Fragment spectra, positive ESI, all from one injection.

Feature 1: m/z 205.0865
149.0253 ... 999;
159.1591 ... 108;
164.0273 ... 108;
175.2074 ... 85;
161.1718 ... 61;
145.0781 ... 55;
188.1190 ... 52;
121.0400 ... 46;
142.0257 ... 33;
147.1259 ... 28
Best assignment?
Ion formula probably C12H13O3+. A better scan would help confirm this. Some main peaks are unassigned, so the spectrum may be mixed. Retention time: 1960 s.

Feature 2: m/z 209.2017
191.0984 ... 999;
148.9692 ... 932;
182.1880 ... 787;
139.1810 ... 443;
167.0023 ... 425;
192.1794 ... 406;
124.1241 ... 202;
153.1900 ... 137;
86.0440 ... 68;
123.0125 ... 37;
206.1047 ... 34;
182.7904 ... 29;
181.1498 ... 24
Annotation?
Ion formula probably C13H25N2+. A better scan would help confirm this. Retention time: 2002 s.

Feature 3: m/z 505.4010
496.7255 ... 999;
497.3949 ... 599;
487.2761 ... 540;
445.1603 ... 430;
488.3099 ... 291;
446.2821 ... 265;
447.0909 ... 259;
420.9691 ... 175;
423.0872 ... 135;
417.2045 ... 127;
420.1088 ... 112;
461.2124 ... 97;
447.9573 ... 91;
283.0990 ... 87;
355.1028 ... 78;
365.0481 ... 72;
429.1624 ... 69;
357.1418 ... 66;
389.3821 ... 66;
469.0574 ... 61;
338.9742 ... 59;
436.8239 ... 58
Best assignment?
Ion formula probably C30H53N2O4+. A better scan would help confirm this. Some main peaks are unassigned, so the spectrum may be mixed. Retention time: 1912 s.

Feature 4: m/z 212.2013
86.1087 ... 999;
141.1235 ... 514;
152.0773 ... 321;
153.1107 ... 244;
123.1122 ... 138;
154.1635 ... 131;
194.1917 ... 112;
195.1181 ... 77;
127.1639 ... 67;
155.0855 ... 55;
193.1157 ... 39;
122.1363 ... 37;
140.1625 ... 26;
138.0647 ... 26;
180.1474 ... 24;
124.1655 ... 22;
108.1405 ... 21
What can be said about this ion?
Precursor loses H2O to 194.1917. No confident formula. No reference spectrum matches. Retention time: 1917 s.

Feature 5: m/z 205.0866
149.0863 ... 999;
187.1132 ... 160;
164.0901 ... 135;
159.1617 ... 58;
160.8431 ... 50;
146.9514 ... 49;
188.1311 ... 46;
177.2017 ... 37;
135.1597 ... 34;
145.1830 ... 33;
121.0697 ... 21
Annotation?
Ion formula probably C12H13O3+. A better scan would help confirm this. Some main peaks are unassigned, so the spectrum may be mixed. Retention time: 1892 s.

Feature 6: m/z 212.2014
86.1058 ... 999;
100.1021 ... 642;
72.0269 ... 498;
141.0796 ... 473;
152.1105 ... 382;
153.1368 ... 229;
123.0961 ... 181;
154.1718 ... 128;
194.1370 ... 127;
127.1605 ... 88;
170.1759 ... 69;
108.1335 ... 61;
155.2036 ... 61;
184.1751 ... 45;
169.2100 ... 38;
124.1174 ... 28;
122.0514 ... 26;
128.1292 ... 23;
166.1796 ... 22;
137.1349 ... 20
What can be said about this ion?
Ion formula probably C13H26NO+. Some main peaks are unassigned, so the spectrum may be mixed. Retention time: 1984 s.

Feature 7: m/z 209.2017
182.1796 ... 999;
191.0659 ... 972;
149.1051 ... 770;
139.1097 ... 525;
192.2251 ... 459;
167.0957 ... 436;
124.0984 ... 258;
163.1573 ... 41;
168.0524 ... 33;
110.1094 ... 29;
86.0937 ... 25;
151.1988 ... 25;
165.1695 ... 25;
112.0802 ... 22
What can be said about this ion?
Ion formula probably C13H25N2+. Retention time: 1912 s.

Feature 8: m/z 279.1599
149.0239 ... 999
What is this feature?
C16H23O4+; most likely C16H22O4 as [M+H]+. No structure assigned. Class: Benzene and substituted derivatives. Retention time: 1933 s.
Annotated peaks: 149.0239 C8H5O3+
Chance of each structure for C16H22O4 [M+H]+: Dibutyl phthalate, CCCCOC(=O)c1ccccc1C(=O)OCCCC: 30% | Octyl hydrogen phthalate, CCCCCCCCOC(=O)c1ccccc1C(=O)O: 6% | Diisobutyl phthalate, CC(C)COC(=O)c1ccccc1C(=O)OCC(C)C: 6% | something else: 58%

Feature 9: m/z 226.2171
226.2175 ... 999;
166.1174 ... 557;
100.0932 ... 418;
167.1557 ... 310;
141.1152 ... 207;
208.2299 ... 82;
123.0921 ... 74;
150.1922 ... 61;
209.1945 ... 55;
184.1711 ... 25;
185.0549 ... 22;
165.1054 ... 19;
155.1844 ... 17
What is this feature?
Ion formula probably C14H28NO+. A better scan would help confirm this. Retention time: 1913 s.

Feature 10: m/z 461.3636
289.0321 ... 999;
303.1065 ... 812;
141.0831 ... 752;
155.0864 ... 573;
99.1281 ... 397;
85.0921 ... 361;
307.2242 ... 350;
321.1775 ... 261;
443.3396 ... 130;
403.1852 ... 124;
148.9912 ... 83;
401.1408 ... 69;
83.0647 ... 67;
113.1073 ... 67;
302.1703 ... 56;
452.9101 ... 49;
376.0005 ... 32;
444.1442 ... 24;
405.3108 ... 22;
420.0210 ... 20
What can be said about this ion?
By mass alone: 155.0864 C12H11+, 113.1073 C6H13N2+. No confident formula. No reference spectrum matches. Retention time: 1929 s.

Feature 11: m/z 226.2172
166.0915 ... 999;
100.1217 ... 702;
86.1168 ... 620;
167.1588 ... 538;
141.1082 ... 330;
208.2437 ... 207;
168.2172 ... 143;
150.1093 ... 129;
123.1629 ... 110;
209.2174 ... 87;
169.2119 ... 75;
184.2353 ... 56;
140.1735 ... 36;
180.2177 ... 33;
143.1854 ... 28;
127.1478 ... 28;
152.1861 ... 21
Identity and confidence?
Ion formula probably C14H28NO+. A better scan would help confirm this. Some main peaks are unassigned, so the spectrum may be mixed. Retention time: 1947 s.

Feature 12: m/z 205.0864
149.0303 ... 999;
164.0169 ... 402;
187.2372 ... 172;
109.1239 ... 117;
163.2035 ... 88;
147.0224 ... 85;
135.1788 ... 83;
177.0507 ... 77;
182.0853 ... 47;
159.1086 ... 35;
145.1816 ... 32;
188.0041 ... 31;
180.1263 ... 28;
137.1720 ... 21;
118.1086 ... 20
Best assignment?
Ion formula probably C12H13O3+. A better scan would help confirm this. Some main peaks are unassigned, so the spectrum may be mixed. Retention time: 1983 s.

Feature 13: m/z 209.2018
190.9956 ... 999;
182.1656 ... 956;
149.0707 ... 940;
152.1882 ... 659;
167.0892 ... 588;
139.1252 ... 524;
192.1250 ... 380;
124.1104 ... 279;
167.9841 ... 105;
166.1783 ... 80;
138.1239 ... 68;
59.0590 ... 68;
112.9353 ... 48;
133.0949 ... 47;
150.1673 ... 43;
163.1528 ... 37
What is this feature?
Ion formula probably C13H25N2+. A better scan would help confirm this. Retention time: 1935 s.

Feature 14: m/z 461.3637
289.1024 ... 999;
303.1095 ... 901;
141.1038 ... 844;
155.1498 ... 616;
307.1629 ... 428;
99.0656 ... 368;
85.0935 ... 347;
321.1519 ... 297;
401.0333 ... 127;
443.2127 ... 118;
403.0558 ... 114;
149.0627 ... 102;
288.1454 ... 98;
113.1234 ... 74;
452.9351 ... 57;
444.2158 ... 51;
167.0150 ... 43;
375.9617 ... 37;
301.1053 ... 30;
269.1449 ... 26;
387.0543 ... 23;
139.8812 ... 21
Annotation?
By mass alone: 141.1038 C7H13N2O+, 99.0656 C3H7N4+. No confident formula. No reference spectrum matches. Retention time: 1985 s.

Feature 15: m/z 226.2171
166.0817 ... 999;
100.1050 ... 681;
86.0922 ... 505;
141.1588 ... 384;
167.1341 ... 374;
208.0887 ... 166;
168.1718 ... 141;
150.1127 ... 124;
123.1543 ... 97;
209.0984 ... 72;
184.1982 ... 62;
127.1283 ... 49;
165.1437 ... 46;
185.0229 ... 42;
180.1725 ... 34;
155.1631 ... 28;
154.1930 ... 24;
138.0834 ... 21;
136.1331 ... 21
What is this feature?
Ion formula probably C14H28NO+. A better scan would help confirm this. Some main peaks are unassigned, so the spectrum may be mixed. Retention time: 1992 s.

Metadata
Organism or sample type: Homo sapiens
MS platform: LTQ Velos ETD
Method: LC-MS/MS lipidomics, positive mode
Clinical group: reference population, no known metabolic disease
Material: cerebrospinal fluid
Data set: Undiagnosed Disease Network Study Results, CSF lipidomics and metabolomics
